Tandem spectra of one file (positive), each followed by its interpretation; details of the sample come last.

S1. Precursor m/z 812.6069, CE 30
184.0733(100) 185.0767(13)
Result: [M+H]+ of PC 38:4, C46H84NO8P. The selected precursor is its M+2 isotope peak. (p = 0.91). RT 13.6 min.

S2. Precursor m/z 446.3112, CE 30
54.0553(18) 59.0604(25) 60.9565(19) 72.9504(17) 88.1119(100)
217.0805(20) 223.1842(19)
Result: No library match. No confident formula. Low-mass fragments fit 88.1119 C5H14N+, 59.0604 C2H7N2+. The spectrum may be mixed. RT 13.6 min.

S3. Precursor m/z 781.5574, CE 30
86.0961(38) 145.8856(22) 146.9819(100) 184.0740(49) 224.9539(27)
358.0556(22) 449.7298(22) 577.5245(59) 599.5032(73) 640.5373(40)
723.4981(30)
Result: Ion formula probably C44H79NO8P+. The selected precursor is its M+1 isotope peak. RT 13.6 min.

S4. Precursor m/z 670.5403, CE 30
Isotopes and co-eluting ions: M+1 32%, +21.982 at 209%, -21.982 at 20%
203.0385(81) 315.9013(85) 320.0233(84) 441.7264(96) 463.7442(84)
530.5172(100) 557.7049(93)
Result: Likely inorganic or metal-containing ion. (p = 0.65). RT 13.8 min.

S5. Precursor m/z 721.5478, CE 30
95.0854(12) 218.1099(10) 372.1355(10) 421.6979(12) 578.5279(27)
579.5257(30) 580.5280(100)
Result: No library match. No confident formula. Losses from the precursor: C2H8NO4P to 580.5280. Low-mass fragments fit 95.0854 C7H11+. RT 13.9 min.

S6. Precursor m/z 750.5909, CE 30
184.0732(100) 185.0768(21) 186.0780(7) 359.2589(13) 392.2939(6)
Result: Ion formula probably C41H83NO8P+. The selected precursor is its M+2 isotope peak. (p = 0.58) The spectrum may be mixed. RT 14.0 min.

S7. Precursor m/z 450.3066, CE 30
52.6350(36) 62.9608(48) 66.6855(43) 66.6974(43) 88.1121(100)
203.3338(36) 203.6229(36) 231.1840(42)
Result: Ion formula probably C22H44NO8+. Another ion of the same compound would help confirm this. Much of the strong signal is not assigned to this ion. The spectrum may be mixed. RT 14.1 min.

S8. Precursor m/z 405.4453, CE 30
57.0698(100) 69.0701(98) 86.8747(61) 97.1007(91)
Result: Ion formula probably C29H57+. (p = 0.55) The spectrum may be mixed. RT 14.1 min.
Peak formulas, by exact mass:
  m/z 57.0698 C4H9+
  m/z 69.0701 C5H9+
  m/z 97.1007 C7H13+

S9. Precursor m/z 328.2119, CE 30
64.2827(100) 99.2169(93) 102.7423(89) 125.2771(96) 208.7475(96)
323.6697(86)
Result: Ion formula probably C17H30NO5+. Another ion of the same compound would help confirm this. Much of the strong signal is not assigned to this ion. The spectrum may be mixed. RT 14.1 min.

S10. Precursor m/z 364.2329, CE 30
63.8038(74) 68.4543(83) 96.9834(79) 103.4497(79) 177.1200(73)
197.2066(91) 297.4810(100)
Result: Ion formula probably C17H34NO7+. This scan alone may not settle the call. Much of the strong signal is not assigned to this ion. RT 14.2 min.

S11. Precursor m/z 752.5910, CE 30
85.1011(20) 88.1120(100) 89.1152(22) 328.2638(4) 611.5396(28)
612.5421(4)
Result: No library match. No confident formula. Low-mass fragments fit 88.1120 C5H14N+, 85.1011 C6H13+. The spectrum may be mixed. RT 14.2 min.

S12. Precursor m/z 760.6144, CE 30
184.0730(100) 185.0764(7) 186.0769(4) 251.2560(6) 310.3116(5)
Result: Ion formula probably C43H85NO7P+. RT 14.3 min.

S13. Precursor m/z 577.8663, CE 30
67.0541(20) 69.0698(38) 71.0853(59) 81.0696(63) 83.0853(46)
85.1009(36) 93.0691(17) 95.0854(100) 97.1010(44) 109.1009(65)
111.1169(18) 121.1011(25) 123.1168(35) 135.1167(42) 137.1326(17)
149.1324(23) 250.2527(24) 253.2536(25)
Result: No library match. No confident formula. Low-mass fragments fit 149.1324 C11H17+, 137.1326 C10H17+, 135.1167 C10H15+, 123.1168 C9H15+, 121.1011 C9H13+, 111.1169 C8H15+, 109.1009 C8H13+, 97.1010 C7H13+, 95.0854 C7H11+, 85.1009 C6H13+, 83.0853 C6H11+, 81.0696 C6H9+, 71.0853 C5H11+, 69.0698 C5H9+, 67.0541 C5H7+. RT 14.3 min.

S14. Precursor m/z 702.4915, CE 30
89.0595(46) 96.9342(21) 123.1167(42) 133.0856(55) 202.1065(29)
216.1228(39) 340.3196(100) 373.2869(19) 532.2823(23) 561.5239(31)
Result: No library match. Tentative formulas, best first: C34H73NO11P+, score 0.45; C39H69NNaO8+, score 0.17. Low-mass fragments fit 133.0856 C6H13O3+, 123.1167 C9H15+, 89.0595 C4H9O2+. RT 14.3 min.

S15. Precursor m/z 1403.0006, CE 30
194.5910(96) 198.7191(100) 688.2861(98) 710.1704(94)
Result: Ion formula probably C72H132N13O14+. This scan alone may not settle the call. Much of the strong signal is not assigned to this ion. RT 14.3 min.

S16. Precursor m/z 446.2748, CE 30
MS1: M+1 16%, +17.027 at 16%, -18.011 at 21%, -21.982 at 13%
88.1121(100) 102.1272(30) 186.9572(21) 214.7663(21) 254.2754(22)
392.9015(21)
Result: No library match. Tentative formulas, best first: C22H40NO8+, score 0.40. Low-mass fragments fit 102.1272 C6H16N+, 88.1121 C5H14N+. RT 14.4 min.

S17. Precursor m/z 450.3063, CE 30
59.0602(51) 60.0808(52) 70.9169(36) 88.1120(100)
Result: Ion formula probably C22H44NO8+. Another ion of the same compound would help confirm this. (p = 0.60) The spectrum may be mixed. RT 14.5 min.
Peak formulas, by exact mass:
  m/z 60.0808 C3H10N+
  m/z 88.1120 C5H14N+

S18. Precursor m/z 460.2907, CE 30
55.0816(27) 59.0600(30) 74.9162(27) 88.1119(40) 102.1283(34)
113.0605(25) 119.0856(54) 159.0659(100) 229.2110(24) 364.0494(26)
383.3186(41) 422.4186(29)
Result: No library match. No confident formula. Low-mass fragments fit 159.0659 C8H7N4+, 119.0856 C9H11+, 88.1119 C5H14N+, 59.0600 C2H7N2+. The spectrum may be mixed. RT 14.5 min.

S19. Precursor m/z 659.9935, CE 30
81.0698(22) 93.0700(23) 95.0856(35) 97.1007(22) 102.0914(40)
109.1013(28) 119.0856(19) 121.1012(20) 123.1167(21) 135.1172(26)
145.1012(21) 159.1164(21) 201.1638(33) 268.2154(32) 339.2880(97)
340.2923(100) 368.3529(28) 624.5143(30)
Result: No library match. No confident formula. Low-mass fragments fit 159.1164 C12H15+, 145.1012 C11H13+, 123.1167 C9H15+, 121.1012 C9H13+, 119.0856 C9H11+, 109.1013 C8H13+, 102.0914 C5H12NO+, 97.1007 C7H13+, 95.0856 C7H11+, 93.0700 C7H9+, 81.0698 C6H9+. The spectrum may be mixed. RT 14.5 min.

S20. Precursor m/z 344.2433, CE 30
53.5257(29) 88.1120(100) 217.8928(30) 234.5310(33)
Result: Ion formula probably C18H34NO5+. This scan alone may not settle the call. (p = 0.83) The spectrum may be mixed. RT 14.5 min.
Peak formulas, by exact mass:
  m/z 88.1120 C5H14N+

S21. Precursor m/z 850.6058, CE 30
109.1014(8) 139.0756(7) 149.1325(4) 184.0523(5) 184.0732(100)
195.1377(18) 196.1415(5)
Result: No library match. No confident formula. Low-mass fragments fit 139.0756 C8H11O2+, 109.1014 C8H13+. The spectrum may be mixed. RT 14.6 min.

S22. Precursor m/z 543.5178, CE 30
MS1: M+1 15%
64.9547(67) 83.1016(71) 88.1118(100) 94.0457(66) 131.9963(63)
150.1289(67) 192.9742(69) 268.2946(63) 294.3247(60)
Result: Ion formula probably C33H68NO4+. The selected precursor is its M+1 isotope peak. RT 14.9 min.

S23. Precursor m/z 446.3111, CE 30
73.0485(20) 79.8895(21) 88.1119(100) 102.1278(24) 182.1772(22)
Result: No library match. No confident formula. Low-mass fragments fit 102.1278 C6H16N+, 88.1119 C5H14N+. The spectrum may be mixed. RT 15.0 min.

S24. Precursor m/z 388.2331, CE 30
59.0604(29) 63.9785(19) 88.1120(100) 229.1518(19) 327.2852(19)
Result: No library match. No confident formula. Low-mass fragments fit 88.1120 C5H14N+, 59.0604 C2H7N2+. The spectrum may be mixed. RT 15.0 min.

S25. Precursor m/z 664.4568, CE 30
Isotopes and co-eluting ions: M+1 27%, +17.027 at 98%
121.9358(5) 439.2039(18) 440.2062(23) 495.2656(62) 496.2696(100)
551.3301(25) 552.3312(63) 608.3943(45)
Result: The ion is C42H64O4P+. The selected precursor is its M+1 isotope peak. RT 15.0 min.

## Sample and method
Organism: Caenorhabditis elegans
Acquired on: Thermo Orbitrap ID-X Tribrid
Run details: time: day 1 adult; genotype: osm-8(dr170) ptr-23(dr180) double mutant; material: whole worms (day 1 adults); method: positive mode lipidomics, C18; medium: NGM plates with OP50, 51 mM NaCl; sample source: C.Elegans tissue
Title: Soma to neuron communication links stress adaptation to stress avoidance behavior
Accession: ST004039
